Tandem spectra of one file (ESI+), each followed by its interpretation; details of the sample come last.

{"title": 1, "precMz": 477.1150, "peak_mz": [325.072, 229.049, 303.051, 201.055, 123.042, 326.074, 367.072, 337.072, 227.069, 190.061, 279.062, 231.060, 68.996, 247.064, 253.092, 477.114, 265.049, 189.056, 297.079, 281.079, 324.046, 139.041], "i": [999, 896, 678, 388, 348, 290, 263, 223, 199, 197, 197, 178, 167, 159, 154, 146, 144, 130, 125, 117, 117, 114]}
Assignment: Ion formula probably C26H21O9+. RT 2.7 min.
Peak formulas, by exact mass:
68.996: C3HO2+
189.056: C11H9O3+
190.061: C11H10O3+•
201.055: C12H9O3+
227.069: C14H11O3+
229.049: C13H9O4+
265.049: C16H9O4+
281.079: C17H13O4+
303.051: C15H11O7+
324.046: C14H12O9+•
325.072: C18H13O6+
337.072: C19H13O6+
477.114: precursor

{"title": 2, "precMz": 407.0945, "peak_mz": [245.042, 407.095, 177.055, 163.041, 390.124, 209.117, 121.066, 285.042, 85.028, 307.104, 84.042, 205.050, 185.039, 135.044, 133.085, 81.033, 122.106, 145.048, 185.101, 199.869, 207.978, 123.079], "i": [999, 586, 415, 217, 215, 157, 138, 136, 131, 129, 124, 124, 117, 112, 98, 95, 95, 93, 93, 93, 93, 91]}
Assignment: Ion formula probably C17H20NaO10+. This scan alone may not settle the call. RT 2.5 min.
Peak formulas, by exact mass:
81.033: C5H5O+
85.028: C4H5O2+
121.066: C8H9O+
123.079: C8H11O+
133.085: C6H13O3+
135.044: C8H7O2+
177.055: C10H9O3+
205.050: C11H9O4+
209.117: C12H17O3+
245.042: C11H10NaO5+
407.095: precursor

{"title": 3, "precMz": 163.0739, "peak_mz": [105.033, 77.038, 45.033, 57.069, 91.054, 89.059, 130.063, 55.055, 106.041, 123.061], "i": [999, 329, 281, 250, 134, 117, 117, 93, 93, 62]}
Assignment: Ion formula probably C10H11O2+. This scan alone may not settle the call. RT 5.8 min.
Peak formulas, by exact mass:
45.033: C2H5O+
55.055: C4H7+
77.038: C6H5+ loss of C4H6O2
91.054: C7H7+ loss of C3H4O2
105.033: C7H5O+ loss of C3H6O

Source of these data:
Source: Nepenthes x ventrata
Mass spectrometer: Bruker Daltonics maXis series
Preparation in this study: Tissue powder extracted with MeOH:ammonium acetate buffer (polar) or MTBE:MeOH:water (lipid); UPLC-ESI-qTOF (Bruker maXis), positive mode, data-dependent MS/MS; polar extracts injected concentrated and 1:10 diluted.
Method: diluted 1:10 injection, positive mode
Material: leaf blade
Treatment: untreated (no prey)
Extract: non-polar (MTBE)
Time: 0 h
Study: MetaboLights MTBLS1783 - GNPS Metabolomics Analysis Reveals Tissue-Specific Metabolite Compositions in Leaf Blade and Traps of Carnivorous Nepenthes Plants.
